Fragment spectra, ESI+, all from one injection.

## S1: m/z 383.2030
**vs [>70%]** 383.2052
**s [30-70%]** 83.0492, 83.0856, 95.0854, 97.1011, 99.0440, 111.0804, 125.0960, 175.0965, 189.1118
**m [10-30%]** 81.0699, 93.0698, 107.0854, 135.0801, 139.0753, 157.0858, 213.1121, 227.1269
Tentative composition C18H32NaO7+. Another ion of the same compound would help confirm this. RT = 245 s.
Peak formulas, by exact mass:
383.2052: C18H32NaO7+ precursor
227.1269: C12H19O4+
213.1121: C11H17O4+
189.1118: C9H17O4+
175.0965: C8H15O4+
157.0858: C8H13O3+
139.0753: C8H11O2+
135.0801: C9H11O+
125.0960: C8H13O+
111.0804: C7H11O+
107.0854: C8H11+
99.0440: C5H7O2+
97.1011: C7H13+
95.0854: C7H11+
93.0698: C7H9+
83.0856: C6H11+
83.0492: C5H7O+
81.0699: C6H9+

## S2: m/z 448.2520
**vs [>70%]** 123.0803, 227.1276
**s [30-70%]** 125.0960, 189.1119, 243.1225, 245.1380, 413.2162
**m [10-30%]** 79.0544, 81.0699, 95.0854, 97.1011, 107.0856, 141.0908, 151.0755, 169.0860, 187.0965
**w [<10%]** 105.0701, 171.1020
Tentative composition C21H38NO9+. RT = 245 s.
Peak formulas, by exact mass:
413.2162: C21H33O8+ (H2O + NH3 lost)
245.1380: C12H21O5+
243.1225: C12H19O5+
227.1276: C12H19O4+
189.1119: C9H17O4+
187.0965: C9H15O4+
171.1020: C9H15O3+
169.0860: C9H13O3+
151.0755: C9H11O2+
141.0908: C8H13O2+
125.0960: C8H13O+
123.0803: C8H11O+
107.0856: C8H11+
105.0701: C8H9+
97.1011: C7H13+
95.0854: C7H11+
81.0699: C6H9+
79.0544: C6H7+

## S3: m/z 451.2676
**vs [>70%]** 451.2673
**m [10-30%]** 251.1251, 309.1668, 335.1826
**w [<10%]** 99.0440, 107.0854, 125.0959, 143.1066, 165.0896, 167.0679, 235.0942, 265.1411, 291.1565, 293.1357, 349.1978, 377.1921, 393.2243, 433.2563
Precursor loses H2O to 433.2563. By mass alone: 125.0959 C8H13O+, 107.0854 C8H11+, 99.0440 C5H7O2+. RT = 245 s

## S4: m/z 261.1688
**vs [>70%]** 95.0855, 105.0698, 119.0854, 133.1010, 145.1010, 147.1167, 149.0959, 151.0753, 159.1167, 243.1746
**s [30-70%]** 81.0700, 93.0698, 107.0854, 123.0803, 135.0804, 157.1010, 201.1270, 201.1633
Likely formula C13H24O5 ([M+H]+, ion C13H25O5+). This scan alone may not settle the call. RT = 246 s.
Peak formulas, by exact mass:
159.1167: C12H15+
157.1010: C12H13+
149.0959: C10H13O+
147.1167: C11H15+
145.1010: C11H13+
135.0804: C9H11O+
133.1010: C10H13+
123.0803: C8H11O+
119.0854: C9H11+
107.0854: C8H11+
105.0698: C8H9+
95.0855: C7H11+
93.0698: C7H9+
81.0700: C6H9+
Possible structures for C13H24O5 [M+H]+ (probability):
CCOC(=O)CCCCC(O)CCC(=O)OCC (in silico) 0.10
not listed 0.90

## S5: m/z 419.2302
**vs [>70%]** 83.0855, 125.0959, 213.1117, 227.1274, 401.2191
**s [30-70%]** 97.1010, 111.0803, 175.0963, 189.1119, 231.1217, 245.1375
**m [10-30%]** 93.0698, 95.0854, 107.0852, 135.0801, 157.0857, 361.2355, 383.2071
Precursor loses H2O to 401.2191. By mass alone: 157.0857 C8H13O3+, 135.0801 C9H11O+, 125.0959 C8H13O+, 111.0803 C7H11O+, 107.0852 C8H11+, 97.1010 C7H13+, 95.0854 C7H11+, 93.0698 C7H9+, 83.0855 C6H11+. Tentative formulas, best first: C19H36N2O6P+ 0.13. RT = 247 s

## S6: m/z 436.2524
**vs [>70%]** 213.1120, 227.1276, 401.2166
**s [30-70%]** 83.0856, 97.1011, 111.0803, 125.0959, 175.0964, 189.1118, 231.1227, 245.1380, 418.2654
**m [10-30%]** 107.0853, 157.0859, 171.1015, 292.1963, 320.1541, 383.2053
Tentative composition C20H38NO9+. RT = 247 s.
Peak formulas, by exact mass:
401.2166: C20H33O8+ (H2O + NH3 lost)
383.2053: C20H31O7+ (2 H2O + NH3 lost)
245.1380: C12H21O5+
231.1227: C11H19O5+
227.1276: C12H19O4+
213.1120: C11H17O4+
189.1118: C9H17O4+
175.0964: C8H15O4+
171.1015: C9H15O3+
157.0859: C8H13O3+
125.0959: C8H13O+
111.0803: C7H11O+
107.0853: C8H11+
97.1011: C7H13+
83.0856: C6H11+

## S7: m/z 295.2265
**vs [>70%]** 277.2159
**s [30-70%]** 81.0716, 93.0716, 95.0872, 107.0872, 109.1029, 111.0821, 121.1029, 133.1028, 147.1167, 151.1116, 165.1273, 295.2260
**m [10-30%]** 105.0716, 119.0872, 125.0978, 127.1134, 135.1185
Composition C18H31O3+; not identified further. This scan alone may not settle the call. Much of the strong signal is not assigned to this ion. RT = 247 s

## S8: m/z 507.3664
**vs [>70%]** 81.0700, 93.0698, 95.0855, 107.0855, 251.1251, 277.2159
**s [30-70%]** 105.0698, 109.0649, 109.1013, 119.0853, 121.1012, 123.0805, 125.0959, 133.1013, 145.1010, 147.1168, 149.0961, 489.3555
Likely formula C30H50O6 ([M+H]+, ion C30H51O6+). RT = 250 s.
Peak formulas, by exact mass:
489.3555: C30H49O5+ (H2O lost)
277.2159: C18H29O2+
149.0961: C10H13O+
147.1168: C11H15+
145.1010: C11H13+
133.1013: C10H13+
125.0959: C8H13O+
123.0805: C8H11O+
121.1012: C9H13+
119.0853: C9H11+
109.1013: C8H13+
109.0649: C7H9O+
107.0855: C8H11+
105.0698: C8H9+
95.0855: C7H11+
93.0698: C7H9+
81.0700: C6H9+

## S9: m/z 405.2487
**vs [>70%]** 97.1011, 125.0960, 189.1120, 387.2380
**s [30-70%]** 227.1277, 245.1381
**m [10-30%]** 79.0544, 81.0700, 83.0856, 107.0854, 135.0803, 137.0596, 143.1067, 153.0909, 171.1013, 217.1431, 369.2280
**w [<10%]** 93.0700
Tentative composition C20H37O8+. RT = 250 s.
Peak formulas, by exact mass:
387.2380: C20H35O7+ (H2O lost)
369.2280: C20H33O6+ (2 H2O lost)
245.1381: C12H21O5+
227.1277: C12H19O4+
217.1431: C11H21O4+
189.1120: C9H17O4+
171.1013: C9H15O3+
153.0909: C9H13O2+
143.1067: C8H15O2+
137.0596: C8H9O2+
135.0803: C9H11O+
125.0960: C8H13O+
107.0854: C8H11+
97.1011: C7H13+
93.0700: C7H9+
83.0856: C6H11+
81.0700: C6H9+
79.0544: C6H7+

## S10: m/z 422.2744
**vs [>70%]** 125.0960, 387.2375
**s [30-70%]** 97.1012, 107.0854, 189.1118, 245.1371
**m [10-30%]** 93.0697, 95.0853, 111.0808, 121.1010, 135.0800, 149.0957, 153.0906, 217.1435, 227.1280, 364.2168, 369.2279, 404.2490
Tentative composition C20H40NO8+. RT = 251 s.
Peak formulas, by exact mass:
387.2375: C20H35O7+ (H2O + NH3 lost)
369.2279: C20H33O6+ (2 H2O + NH3 lost)
227.1280: C12H19O4+
217.1435: C11H21O4+
189.1118: C9H17O4+
153.0906: C9H13O2+
149.0957: C10H13O+
135.0800: C9H11O+
125.0960: C8H13O+
121.1010: C9H13+
111.0808: C7H11O+
107.0854: C8H11+
97.1012: C7H13+
95.0853: C7H11+
93.0697: C7H9+

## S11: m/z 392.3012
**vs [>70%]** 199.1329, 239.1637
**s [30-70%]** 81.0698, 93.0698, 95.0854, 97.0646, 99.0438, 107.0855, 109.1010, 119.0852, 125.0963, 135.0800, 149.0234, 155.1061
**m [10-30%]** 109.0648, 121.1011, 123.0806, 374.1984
By mass alone: 155.1061 C9H15O2+, 135.0800 C9H11O+, 125.0963 C8H13O+, 123.0806 C8H11O+, 121.1011 C9H13+, 119.0852 C9H11+, 109.1010 C8H13+, 109.0648 C7H9O+, 107.0855 C8H11+, 99.0438 C5H7O2+, 97.0646 C6H9O+, 95.0854 C7H11+, 93.0698 C7H9+, 81.0698 C6H9+. RT = 252 s

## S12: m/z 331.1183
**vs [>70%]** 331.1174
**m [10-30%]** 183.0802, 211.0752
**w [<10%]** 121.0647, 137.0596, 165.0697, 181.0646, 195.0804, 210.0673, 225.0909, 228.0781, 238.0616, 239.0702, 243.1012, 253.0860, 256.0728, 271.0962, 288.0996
Likely formula C18H18O6 ([M+H]+, ion C18H19O6+). RT = 255 s.
Peak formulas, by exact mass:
331.1174: C18H19O6+ precursor
288.0996: C16H16O5+•
271.0962: C16H15O4+ (C2H4O2 lost)
256.0728: C15H12O4+•
253.0860: C16H13O3+ (C2H6O3 lost)
243.1012: C15H15O3+ (C3H4O3 lost)
239.0702: C15H11O3+ (C3H8O3 lost)
238.0616: C15H10O3+•
228.0781: C14H12O3+•
225.0909: C15H13O2+
211.0752: C14H11O2+
210.0673: C14H10O2+•
195.0804: C14H11O+
183.0802: C13H11O+
181.0646: C13H9O+
165.0697: C13H9+
137.0596: C8H9O2+
121.0647: C8H9O+

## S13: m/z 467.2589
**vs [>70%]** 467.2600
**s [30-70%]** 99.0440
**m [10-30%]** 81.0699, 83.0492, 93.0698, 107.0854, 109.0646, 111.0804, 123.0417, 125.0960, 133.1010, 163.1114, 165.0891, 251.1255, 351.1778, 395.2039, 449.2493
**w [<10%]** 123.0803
Precursor loses H2O to 449.2493. By mass alone: 163.1114 C11H15O+, 133.1010 C10H13+, 125.0960 C8H13O+, 123.0803 C8H11O+, 111.0804 C7H11O+, 109.0646 C7H9O+, 107.0854 C8H11+, 99.0440 C5H7O2+, 93.0698 C7H9+, 83.0492 C5H7O+, 81.0699 C6H9+. RT = 256 s

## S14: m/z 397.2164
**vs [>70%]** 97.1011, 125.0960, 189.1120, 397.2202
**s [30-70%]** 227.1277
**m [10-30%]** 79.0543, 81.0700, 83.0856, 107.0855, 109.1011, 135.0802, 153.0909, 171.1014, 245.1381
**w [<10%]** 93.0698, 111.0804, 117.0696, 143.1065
By mass alone: 171.1014 C9H15O3+, 153.0909 C9H13O2+, 143.1065 C8H15O2+, 135.0802 C9H11O+, 125.0960 C8H13O+, 111.0804 C7H11O+, 109.1011 C8H13+, 107.0855 C8H11+, 97.1011 C7H13+, 93.0698 C7H9+, 83.0856 C6H11+, 81.0700 C6H9+, 79.0543 C6H7+. Tentative formulas, best first: C18H38O5PS+ 0.47. RT = 257 s

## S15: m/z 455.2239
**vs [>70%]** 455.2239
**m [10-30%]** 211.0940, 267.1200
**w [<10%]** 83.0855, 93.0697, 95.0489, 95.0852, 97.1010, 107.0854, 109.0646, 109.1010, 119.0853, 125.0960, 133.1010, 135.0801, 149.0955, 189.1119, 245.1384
Tentative composition C21H36NaO9+. RT = 258 s.
Peak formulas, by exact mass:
455.2239: C21H36NaO9+ precursor
267.1200: C12H20NaO5+
245.1384: C12H21O5+
211.0940: C9H16NaO4+
189.1119: C9H17O4+
149.0955: C10H13O+
135.0801: C9H11O+
133.1010: C10H13+
125.0960: C8H13O+
119.0853: C9H11+
109.1010: C8H13+
109.0646: C7H9O+
107.0854: C8H11+
97.1010: C7H13+
95.0852: C7H11+
95.0489: C6H7O+
93.0697: C7H9+
83.0855: C6H11+

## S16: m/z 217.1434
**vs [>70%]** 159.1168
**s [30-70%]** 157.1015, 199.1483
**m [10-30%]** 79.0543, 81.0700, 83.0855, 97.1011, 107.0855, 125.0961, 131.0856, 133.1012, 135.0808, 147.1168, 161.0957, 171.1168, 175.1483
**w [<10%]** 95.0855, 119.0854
Likely formula C11H20O4 ([M+H]+, ion C11H21O4+). RT = 259 s

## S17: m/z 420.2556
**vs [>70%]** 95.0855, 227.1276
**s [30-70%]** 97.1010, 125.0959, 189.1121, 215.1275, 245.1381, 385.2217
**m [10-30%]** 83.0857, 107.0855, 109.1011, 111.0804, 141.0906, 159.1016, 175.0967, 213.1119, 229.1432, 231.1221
By mass alone: 159.1016 C8H15O3+, 141.0906 C8H13O2+, 125.0959 C8H13O+, 111.0804 C7H11O+, 109.1011 C8H13+, 107.0855 C8H11+, 97.1010 C7H13+, 95.0855 C7H11+, 83.0857 C6H11+. RT = 260 s

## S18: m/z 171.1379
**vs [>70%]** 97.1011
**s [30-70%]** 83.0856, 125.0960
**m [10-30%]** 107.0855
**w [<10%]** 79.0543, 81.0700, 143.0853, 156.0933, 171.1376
Tentatively the lipid FA 8:1 ethyl ester (C10H18O2, [M+H]+). RT = 260 s.
Peak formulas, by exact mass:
171.1376: C10H19O2+ precursor
125.0960: C8H13O+ (C2H6O lost)
107.0855: C8H11+ (C2H8O2 lost)
97.1011: C7H13+ (C3H6O2 lost)
83.0856: C6H11+ (C4H8O2 lost)
81.0700: C6H9+ (C4H10O2 lost)
79.0543: C6H7+ (C4H12O2 lost)

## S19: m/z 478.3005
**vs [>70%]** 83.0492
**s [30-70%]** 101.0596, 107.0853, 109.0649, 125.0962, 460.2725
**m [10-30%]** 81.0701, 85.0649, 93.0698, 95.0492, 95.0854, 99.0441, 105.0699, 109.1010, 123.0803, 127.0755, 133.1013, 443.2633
Tentative composition C23H44NO9+. RT = 261 s.
Peak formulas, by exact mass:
443.2633: C23H39O8+ (H2O + NH3 lost)
133.1013: C10H13+
127.0755: C7H11O2+
125.0962: C8H13O+
123.0803: C8H11O+
109.1010: C8H13+
109.0649: C7H9O+
107.0853: C8H11+
105.0699: C8H9+
101.0596: C5H9O2+
99.0441: C5H7O2+
95.0854: C7H11+
95.0492: C6H7O+
93.0698: C7H9+
85.0649: C5H9O+
83.0492: C5H7O+
81.0701: C6H9+

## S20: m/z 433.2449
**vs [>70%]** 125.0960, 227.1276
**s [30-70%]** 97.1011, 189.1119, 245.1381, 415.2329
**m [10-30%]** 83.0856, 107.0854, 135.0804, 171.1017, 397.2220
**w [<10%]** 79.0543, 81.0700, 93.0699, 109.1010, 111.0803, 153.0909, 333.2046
Reads as magnesium adduct ion (MgC18H39N3O5S+). RT = 261 s

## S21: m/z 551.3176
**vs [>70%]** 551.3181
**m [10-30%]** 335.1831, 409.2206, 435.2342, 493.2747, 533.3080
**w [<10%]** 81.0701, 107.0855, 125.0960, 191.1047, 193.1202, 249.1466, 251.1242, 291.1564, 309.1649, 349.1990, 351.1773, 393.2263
Tentative composition C28H48NaO9+. RT = 262 s.
Peak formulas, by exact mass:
551.3181: C28H48NaO9+ precursor
533.3080: C28H46NaO8+ (H2O lost)
435.2342: C22H36NaO7+
393.2263: C22H33O6+
351.1773: C17H28NaO6+
349.1990: C18H30NaO5+
335.1831: C17H28NaO5+
291.1564: C15H24NaO4+
251.1242: C12H20NaO4+
249.1466: C13H22NaO3+
193.1202: C10H18NaO2+
191.1047: C10H16NaO2+
125.0960: C8H13O+
107.0855: C8H11+
81.0701: C6H9+

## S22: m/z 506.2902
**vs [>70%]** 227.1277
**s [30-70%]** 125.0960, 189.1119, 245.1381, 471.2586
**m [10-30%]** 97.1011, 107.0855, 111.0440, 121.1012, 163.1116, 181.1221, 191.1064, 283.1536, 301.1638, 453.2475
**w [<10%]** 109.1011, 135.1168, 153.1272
Tentative formulas, best first: C31H40NO5+ 0.55. Assuming C31H40NO5+: fragment formulas: 283.1536 C15H23O5+, 245.1381 C12H21O5+, 227.1277 C12H19O4+, 191.1064 C12H15O2+, 189.1119 C9H17O4+, 181.1221 C11H17O2+, 163.1116 C11H15O+, 153.1272 C10H17O+, 135.1168 C10H15+, 125.0960 C8H13O+, 121.1012 C9H13+, 111.0440 C6H7O2+, 109.1011 C8H13+, 107.0855 C8H11+, 97.1011 C7H13+. RT = 262 s

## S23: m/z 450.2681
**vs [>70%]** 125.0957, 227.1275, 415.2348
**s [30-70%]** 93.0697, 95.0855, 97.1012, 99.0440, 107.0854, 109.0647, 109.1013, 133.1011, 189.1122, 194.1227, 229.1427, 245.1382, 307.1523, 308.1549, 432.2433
Tentative composition C21H40NO9+. RT = 263 s.
Peak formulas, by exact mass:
245.1382: C12H21O5+
229.1427: C12H21O4+
227.1275: C12H19O4+
189.1122: C9H17O4+
133.1011: C10H13+
125.0957: C8H13O+
109.1013: C8H13+
109.0647: C7H9O+
107.0854: C8H11+
99.0440: C5H7O2+
97.1012: C7H13+
95.0855: C7H11+
93.0697: C7H9+

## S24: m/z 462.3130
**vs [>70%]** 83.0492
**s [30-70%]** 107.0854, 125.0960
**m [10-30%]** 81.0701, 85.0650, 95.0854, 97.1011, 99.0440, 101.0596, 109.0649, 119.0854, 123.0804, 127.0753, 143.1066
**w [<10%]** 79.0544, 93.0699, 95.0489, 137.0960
By mass alone: 143.1066 C8H15O2+, 137.0960 C9H13O+, 127.0753 C7H11O2+, 125.0960 C8H13O+, 123.0804 C8H11O+, 119.0854 C9H11+, 109.0649 C7H9O+, 107.0854 C8H11+, 101.0596 C5H9O2+, 99.0440 C5H7O2+, 97.1011 C7H13+, 95.0854 C7H11+, 95.0489 C6H7O+, 93.0699 C7H9+, 85.0650 C5H9O+, 83.0492 C5H7O+, 81.0701 C6H9+, 79.0544 C6H7+. Tentative formulas, best first: C27H45NO3P+ 0.25. RT = 264 s

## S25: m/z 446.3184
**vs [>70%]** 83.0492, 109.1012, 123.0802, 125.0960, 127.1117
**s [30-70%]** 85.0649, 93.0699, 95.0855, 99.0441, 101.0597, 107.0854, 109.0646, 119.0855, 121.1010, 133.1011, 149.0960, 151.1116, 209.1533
By mass alone: 151.1116 C10H15O+, 149.0960 C10H13O+, 133.1011 C10H13+, 127.1117 C8H15O+, 125.0960 C8H13O+, 123.0802 C8H11O+, 121.1010 C9H13+, 119.0855 C9H11+, 109.1012 C8H13+, 109.0646 C7H9O+, 107.0854 C8H11+, 101.0597 C5H9O2+, 99.0441 C5H7O2+, 95.0855 C7H11+, 93.0699 C7H9+, 85.0649 C5H9O+, 83.0492 C5H7O+. Tentative formulas, best first: C27H45NO2P+ 0.20. RT = 267 s

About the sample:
Species named by the depositors: Homo sapiens
Mass spectrometer: Q Exactive
Study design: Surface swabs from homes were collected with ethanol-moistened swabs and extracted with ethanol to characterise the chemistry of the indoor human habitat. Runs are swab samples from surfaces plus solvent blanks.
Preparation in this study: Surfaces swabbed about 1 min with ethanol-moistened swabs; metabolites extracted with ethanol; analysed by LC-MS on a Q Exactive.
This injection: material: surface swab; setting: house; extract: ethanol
Project: Homechem LCMS data
Accession: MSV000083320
